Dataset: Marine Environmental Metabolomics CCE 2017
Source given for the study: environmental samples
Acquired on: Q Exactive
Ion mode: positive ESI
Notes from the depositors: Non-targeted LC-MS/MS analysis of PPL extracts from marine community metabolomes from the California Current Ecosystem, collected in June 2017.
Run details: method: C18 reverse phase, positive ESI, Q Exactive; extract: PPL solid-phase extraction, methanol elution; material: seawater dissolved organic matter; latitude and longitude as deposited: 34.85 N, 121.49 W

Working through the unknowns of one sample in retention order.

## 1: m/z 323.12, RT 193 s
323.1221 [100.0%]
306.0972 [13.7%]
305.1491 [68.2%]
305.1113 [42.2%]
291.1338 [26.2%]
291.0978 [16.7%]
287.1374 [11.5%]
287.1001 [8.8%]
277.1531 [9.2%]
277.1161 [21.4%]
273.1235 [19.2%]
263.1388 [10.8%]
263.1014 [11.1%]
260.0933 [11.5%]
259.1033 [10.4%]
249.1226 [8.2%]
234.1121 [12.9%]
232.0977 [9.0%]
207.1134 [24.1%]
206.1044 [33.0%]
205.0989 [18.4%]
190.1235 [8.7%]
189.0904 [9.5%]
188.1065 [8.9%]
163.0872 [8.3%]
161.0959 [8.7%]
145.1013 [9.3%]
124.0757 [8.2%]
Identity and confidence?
Low-mass fragments fit 124.0757 C7H10NO+.

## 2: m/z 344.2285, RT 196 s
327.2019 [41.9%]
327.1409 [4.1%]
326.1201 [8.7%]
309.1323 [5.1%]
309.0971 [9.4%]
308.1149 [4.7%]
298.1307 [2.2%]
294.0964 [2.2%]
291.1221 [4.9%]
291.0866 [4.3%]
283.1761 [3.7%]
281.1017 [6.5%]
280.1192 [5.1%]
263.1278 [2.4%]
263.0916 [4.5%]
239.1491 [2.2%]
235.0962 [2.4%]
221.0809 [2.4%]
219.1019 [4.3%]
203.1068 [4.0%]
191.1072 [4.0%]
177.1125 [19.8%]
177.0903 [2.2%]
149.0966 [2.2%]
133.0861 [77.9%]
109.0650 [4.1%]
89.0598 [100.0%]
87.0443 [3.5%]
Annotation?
Low-mass fragments fit 89.0598 C4H9O2+. Often a marker: 89.0598 (polyethylene glycol unit); isomers are possible.

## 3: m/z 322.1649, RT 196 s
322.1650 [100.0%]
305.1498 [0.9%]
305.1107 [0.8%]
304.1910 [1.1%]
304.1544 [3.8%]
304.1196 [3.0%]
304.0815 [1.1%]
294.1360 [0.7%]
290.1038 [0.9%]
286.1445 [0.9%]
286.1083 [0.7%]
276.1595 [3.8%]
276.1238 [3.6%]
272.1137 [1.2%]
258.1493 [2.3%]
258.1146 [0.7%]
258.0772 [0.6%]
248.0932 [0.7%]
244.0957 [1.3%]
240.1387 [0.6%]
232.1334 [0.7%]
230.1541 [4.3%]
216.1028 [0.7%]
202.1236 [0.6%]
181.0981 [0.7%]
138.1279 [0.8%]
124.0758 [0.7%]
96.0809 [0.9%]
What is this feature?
Low-mass fragments fit 138.1279 C9H16N+, 124.0758 C7H10NO+, 96.0809 C6H10N+.

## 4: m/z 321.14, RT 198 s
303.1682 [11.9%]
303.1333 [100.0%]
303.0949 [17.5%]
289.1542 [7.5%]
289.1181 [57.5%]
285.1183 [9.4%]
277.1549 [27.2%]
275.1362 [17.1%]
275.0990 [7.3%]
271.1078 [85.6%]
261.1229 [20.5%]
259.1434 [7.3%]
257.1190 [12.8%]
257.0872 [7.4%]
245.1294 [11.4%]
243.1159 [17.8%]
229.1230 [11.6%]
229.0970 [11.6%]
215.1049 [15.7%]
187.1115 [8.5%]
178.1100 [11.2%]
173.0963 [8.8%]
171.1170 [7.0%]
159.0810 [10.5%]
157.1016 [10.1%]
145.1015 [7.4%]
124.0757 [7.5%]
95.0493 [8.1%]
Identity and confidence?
Reads as metal adduct ion. Estimated probability 0.56.

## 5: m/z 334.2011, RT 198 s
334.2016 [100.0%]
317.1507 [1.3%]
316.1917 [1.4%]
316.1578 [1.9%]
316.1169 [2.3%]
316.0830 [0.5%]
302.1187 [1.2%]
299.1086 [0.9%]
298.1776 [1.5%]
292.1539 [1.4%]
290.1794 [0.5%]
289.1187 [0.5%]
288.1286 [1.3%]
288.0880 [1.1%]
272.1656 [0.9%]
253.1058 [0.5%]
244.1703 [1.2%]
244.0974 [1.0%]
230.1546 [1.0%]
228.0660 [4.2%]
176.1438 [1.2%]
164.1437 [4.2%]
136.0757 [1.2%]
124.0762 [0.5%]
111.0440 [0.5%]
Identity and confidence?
Low-mass fragments fit 164.1437 C11H18N+, 136.0757 C8H10NO+, 124.0762 C7H10NO+, 111.0440 C6H7O2+. Often a marker: 136.0757 (tyrosine immonium); isomers are possible.

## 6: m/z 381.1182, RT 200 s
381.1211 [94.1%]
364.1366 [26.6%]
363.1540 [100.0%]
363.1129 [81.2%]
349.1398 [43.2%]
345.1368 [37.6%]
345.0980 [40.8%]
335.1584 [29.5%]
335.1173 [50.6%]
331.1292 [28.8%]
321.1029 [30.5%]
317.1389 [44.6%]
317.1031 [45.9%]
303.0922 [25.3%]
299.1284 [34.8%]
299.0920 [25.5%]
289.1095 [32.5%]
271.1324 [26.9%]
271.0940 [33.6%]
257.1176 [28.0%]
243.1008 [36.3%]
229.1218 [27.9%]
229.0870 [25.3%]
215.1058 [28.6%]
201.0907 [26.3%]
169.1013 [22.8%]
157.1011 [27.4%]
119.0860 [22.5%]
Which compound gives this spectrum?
Low-mass fragments fit 169.1013 C13H13+, 119.0860 C9H11+.

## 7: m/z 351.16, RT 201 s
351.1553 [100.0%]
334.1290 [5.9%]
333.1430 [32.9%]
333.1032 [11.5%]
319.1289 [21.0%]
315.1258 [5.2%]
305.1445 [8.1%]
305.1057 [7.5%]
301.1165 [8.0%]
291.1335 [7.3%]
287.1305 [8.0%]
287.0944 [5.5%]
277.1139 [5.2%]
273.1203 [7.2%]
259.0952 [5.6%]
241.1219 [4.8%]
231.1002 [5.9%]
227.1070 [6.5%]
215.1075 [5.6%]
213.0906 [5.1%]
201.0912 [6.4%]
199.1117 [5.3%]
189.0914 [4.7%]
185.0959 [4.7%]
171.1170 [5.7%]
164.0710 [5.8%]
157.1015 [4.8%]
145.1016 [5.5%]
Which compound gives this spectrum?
Probably not a sample metabolite as such: calcium adduct ion, CaC16H27N2O4+. Estimated probability 0.59.

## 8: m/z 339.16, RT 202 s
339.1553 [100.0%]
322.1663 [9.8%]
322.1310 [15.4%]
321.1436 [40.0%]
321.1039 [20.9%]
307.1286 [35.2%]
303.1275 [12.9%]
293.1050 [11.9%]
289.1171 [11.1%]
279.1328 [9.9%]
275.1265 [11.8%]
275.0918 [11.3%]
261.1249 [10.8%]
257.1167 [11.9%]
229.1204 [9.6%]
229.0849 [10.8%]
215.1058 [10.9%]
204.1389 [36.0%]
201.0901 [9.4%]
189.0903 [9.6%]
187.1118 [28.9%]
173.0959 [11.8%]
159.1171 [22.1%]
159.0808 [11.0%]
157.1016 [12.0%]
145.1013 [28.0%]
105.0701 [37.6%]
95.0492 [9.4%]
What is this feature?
Probably not a sample metabolite as such: calcium adduct ion, CaC15H27N2O4+. Estimated probability 0.56.

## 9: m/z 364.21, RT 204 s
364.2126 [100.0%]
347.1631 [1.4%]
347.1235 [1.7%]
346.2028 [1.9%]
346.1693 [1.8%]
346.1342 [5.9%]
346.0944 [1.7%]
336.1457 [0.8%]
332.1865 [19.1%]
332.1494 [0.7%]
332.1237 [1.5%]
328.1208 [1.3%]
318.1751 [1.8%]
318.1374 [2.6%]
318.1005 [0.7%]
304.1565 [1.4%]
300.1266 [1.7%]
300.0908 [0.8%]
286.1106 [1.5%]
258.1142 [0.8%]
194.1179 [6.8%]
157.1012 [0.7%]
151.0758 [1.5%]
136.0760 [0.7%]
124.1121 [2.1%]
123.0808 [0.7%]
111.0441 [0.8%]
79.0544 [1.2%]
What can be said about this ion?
Low-mass fragments fit 151.0758 C9H11O2+, 124.1121 C8H14N+, 79.0544 C6H7+.

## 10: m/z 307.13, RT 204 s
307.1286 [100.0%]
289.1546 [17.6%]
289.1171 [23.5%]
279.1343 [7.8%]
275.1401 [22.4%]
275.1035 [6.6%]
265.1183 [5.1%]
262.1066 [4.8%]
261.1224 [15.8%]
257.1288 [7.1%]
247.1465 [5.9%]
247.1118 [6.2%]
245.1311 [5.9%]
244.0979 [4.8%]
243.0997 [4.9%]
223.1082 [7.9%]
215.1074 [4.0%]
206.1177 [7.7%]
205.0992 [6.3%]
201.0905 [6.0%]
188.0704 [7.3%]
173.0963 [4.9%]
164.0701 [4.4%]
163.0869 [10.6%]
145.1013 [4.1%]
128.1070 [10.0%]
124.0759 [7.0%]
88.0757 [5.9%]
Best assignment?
Low-mass fragments fit 128.1070 C7H14NO+, 124.0759 C7H10NO+, 88.0757 C4H10NO+.

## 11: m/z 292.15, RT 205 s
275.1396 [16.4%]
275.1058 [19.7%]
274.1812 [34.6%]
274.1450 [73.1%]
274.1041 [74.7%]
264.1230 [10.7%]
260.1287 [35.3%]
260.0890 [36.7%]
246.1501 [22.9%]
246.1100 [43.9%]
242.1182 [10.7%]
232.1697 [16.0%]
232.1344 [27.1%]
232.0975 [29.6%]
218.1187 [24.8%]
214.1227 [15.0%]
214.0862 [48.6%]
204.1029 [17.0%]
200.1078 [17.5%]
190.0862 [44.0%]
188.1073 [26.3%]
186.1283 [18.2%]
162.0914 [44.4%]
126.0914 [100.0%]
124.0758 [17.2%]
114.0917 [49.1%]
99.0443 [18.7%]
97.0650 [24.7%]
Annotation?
Low-mass fragments fit 126.0914 C7H12NO+, 124.0758 C7H10NO+, 114.0917 C6H12NO+, 99.0443 C5H7O2+, 97.0650 C6H9O+.

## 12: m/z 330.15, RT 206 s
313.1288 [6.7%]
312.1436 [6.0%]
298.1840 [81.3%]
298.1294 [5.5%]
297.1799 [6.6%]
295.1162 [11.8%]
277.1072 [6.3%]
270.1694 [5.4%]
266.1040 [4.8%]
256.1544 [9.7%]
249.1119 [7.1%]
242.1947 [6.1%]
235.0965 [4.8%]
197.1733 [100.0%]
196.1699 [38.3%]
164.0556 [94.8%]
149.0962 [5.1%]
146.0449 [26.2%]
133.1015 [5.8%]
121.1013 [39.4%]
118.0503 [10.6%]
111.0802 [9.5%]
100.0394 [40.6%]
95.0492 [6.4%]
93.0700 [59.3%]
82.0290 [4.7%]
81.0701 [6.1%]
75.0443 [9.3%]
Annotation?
Low-mass fragments fit 149.0962 C10H13O+, 121.1013 C9H13+, 118.0503 C4H8NO3+, 100.0394 C4H6NO2+, 95.0492 C6H7O+, 93.0700 C7H9+, 81.0701 C6H9+, 75.0443 C3H7O2+.

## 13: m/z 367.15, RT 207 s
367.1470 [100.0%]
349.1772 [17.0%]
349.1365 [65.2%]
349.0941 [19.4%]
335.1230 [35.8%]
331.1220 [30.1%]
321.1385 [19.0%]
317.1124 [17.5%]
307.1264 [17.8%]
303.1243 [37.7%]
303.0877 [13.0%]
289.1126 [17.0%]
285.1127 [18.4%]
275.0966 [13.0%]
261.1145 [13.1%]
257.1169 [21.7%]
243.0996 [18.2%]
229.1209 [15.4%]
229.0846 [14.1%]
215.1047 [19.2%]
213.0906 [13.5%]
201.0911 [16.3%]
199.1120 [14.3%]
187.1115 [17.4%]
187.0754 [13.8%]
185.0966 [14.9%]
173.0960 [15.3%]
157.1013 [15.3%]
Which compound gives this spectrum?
Unassigned.

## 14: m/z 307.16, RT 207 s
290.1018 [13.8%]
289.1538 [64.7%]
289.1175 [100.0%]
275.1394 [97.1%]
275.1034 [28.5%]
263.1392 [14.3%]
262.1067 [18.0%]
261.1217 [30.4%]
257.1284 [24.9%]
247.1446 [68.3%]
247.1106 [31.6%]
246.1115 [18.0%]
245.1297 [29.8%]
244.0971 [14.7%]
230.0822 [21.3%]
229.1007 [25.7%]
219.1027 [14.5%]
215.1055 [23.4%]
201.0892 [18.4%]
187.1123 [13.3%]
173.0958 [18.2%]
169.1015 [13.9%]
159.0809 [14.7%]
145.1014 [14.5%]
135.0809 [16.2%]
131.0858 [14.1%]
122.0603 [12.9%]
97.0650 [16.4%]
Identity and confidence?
Low-mass fragments fit 122.0603 C7H8NO+, 97.0650 C6H9O+.

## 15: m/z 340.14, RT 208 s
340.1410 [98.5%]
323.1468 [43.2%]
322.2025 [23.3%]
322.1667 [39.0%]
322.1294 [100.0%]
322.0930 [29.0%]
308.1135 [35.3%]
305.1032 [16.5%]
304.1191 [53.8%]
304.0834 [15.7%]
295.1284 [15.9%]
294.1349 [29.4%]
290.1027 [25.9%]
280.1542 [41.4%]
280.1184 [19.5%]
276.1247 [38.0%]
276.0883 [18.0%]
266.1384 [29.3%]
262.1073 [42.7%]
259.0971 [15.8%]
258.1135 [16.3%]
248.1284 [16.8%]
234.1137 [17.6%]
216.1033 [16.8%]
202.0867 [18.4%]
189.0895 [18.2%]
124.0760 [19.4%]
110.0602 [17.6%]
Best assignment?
Low-mass fragments fit 124.0760 C7H10NO+, 110.0602 C6H8NO+.

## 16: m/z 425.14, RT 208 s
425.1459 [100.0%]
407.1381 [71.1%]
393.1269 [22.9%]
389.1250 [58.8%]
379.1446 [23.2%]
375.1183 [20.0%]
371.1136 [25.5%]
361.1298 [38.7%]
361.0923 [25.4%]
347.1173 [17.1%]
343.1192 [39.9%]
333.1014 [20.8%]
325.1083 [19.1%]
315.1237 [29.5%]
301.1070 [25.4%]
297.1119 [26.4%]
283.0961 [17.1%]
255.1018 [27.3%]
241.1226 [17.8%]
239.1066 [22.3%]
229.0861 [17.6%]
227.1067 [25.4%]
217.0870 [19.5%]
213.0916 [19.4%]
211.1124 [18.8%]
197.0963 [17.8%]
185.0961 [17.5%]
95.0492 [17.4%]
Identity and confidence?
Probably not a sample metabolite as such: calcium adduct ion, CaC15H31NO8S+. Estimated probability 0.56.

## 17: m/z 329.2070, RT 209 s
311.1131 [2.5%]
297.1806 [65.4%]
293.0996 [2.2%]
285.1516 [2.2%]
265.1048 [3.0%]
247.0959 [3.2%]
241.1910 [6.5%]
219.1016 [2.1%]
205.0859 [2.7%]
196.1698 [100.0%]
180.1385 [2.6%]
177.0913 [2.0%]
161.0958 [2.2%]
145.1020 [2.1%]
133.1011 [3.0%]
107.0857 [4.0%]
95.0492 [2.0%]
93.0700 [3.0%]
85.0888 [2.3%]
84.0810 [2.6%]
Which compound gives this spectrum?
No confident match or formula.

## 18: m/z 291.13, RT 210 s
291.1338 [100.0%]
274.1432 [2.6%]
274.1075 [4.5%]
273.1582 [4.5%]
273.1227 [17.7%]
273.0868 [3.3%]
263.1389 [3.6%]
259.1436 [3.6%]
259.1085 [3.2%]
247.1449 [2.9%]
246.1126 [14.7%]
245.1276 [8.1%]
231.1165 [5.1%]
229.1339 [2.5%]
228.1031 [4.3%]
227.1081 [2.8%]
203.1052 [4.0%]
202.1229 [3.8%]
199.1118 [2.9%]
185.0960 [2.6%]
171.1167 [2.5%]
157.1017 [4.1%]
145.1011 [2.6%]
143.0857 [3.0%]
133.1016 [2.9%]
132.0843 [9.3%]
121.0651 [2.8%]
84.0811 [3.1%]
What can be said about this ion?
Low-mass fragments fit 121.0651 C8H9O+, 84.0811 C5H10N+. Often a marker: 84.0811 (lysine or pipecolate immonium); isomers are possible.

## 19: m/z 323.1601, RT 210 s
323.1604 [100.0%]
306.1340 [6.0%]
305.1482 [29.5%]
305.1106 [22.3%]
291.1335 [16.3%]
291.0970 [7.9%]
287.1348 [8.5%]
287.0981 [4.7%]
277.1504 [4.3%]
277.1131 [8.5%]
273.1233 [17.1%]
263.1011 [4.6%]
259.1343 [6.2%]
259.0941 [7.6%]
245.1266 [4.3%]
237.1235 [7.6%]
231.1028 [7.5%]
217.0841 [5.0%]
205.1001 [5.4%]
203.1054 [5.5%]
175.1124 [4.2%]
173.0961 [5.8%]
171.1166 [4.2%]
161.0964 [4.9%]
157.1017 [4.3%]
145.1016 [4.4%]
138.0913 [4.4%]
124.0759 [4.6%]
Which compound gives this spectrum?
Low-mass fragments fit 138.0913 C8H12NO+, 124.0759 C7H10NO+.
